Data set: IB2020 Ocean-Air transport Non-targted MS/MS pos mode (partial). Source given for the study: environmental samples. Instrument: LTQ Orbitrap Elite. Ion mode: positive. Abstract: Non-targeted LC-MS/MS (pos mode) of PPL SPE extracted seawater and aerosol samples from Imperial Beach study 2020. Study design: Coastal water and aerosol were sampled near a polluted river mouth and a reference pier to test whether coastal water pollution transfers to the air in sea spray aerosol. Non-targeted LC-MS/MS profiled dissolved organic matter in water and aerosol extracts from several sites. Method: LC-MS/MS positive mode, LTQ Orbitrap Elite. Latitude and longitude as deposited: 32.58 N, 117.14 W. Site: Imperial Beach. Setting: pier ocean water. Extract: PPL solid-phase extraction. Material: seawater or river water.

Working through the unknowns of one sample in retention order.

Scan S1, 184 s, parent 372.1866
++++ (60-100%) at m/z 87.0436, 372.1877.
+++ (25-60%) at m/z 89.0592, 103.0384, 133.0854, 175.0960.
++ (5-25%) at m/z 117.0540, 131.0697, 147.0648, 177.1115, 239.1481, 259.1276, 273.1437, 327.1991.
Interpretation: Ranked ion formulas (unconfirmed): C14H30NO10+ (67% of fragment height). Low-mass fragments fit 147.0648 C6H11O4+, 133.0854 C6H13O3+, 131.0697 C6H11O3+, 117.0540 C5H9O3+, 103.0384 C4H7O3+, 89.0592 C4H9O2+, 87.0436 C4H7O2+.

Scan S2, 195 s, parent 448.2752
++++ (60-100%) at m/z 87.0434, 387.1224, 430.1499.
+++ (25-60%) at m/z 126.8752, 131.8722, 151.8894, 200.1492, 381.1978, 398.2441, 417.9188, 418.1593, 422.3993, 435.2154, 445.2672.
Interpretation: Best ion formula, uncertain: C18H42NO11+. This ion alone may not settle the call.

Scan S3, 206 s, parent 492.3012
++++ (60-100%) at m/z 87.0435 [C4H7O2+].
+++ (25-60%) at m/z 89.0592 [C4H9O2+], 133.0853 [C6H13O3+].
++ (5-25%) at m/z 113.0591 [C6H9O2+], 131.0697 [C6H11O3+], 157.0851 [C8H13O3+], 175.0962 [C8H15O4+], 177.1115 [C8H17O4+], 474.1811.
+ (0-5%) at m/z 117.0905 [C6H13O2+], 219.1224 [C10H19O5+].
Interpretation: [M+NH4]+ of C20H42O12; a weak lead is OCCOCCOCCOCCOCCOOCCOCCOCCOCCOCCO or something close to it. (p = 0.52).
Ranked candidates for C20H42O12 [M+NH4]+: OCCOCCOCCOCCOCCOOCCOCCOCCOCCOCCO (0.20) | other (0.80)

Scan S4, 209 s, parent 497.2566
++++ (60-100%) at m/z 497.2552 [precursor].
++ (5-25%) at m/z 479.2449 [C20H40NaO11+ (H2O lost)].
+ (0-5%) at m/z 480.2482.
Interpretation: [M+Na]+ of C20H42O12; a weak lead is OCCOCCOCCOCCOCCOOCCOCCOCCOCCOCCO or something close to it. This ion alone may not settle the call. (p = 0.52)

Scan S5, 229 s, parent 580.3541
++++ (60-100%) at m/z 87.0435 [C4H7O2+].
+++ (25-60%) at m/z 89.0591 [C4H9O2+], 113.0592 [C6H9O2+], 133.0854 [C6H13O3+].
++ (5-25%) at m/z 117.0904 [C6H13O2+], 131.0697 [C6H11O3+], 157.0852 [C8H13O3+], 177.1114 [C8H17O4+].
+ (0-5%) at m/z 175.0959 [C8H15O4+].
Interpretation: Best ion formula, uncertain: C24H54NO14+. (p = 0.66).
Ranked candidates for C24H50O14 [M+NH4]+: OCCOCCOCCOCCOCCOCCOCCOCCOCCOCCOCCOCCOO (0.20) | OCCOCCOCCOCCOCCOCCOOCCOCCOCCOCCOCCOCCO (0.04) | other (0.76)

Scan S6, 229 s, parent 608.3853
++++ (60-100%) at m/z 87.0436 [C4H7O2+], 133.0854 [C6H13O3+ (*CCOCCOCCO)].
+++ (25-60%) at m/z 89.0592 [C4H9O2+ (*CCOCCO)], 113.0593 [C6H9O2+].
++ (5-25%) at m/z 103.0384 [C4H7O3+], 117.0907 [C6H13O2+], 131.0698 [C6H11O3+], 157.0853 [C8H13O3+], 175.0962 [C8H15O4+], 177.1122 [C8H17O4+ (*CCOCCOCCOCCO)], 184.0726 [C9H12O4+•].
+ (0-5%) at m/z 107.0698 [C4H11O3+ (*OCCOCCO)], 590.2393.
Interpretation: [M+NH4]+ of C26H54O14, probably HO-PEG13-OH, OCCOCCOCCOCCOCCOCCOCCOCCOCCOCCOCCOCCOCCO. (p = 0.77).
Ranked candidates for C26H54O14 [M+NH4]+: HO-PEG13-OH, OCCOCCOCCOCCOCCOCCOCCOCCOCCOCCOCCOCCOCCO (0.77) | other (0.23)

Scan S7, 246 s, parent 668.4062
++++ (60-100%) at m/z 87.0435 [C4H7O2+].
+++ (25-60%) at m/z 89.0591 [C4H9O2+], 113.0591 [C6H9O2+], 133.0853 [C6H13O3+].
++ (5-25%) at m/z 95.0485 [C6H7O+], 107.0700 [C4H11O3+], 117.0902 [C6H13O2+], 131.0697 [C6H11O3+], 157.0853 [C8H13O3+], 175.0962 [C8H15O4+], 177.1115 [C8H17O4+].
+ (0-5%) at m/z 73.0278 [C3H5O2+], 184.0729.
Interpretation: Best ion formula, uncertain: C28H62NO16+. This ion alone may not settle the call. (p = 0.81)

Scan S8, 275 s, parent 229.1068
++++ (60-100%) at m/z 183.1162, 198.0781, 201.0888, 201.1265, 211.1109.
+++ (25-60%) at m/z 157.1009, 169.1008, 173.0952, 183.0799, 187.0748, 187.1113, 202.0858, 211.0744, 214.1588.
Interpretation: Unknown.
